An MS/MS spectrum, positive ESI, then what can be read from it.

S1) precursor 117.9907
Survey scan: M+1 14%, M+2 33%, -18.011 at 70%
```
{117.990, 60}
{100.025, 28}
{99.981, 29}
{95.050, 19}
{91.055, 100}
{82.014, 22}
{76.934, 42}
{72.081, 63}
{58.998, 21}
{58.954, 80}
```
Reads as magnesium adduct ion (MgC2H5NOCl+). This scan alone may not settle the call. Estimated probability 0.80. RT = 7.7 min Collision energy 40.

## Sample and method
Organism or sample type: Homo sapiens
Instrument: Thermo Orbitrap Exploris 120
Sample: material: whole blood; method: positive ion mode, C18; chromatography: Reversed phase; ACQUITY UPLC BEH C18 (100 x 2.1mm,1.7um)
Title: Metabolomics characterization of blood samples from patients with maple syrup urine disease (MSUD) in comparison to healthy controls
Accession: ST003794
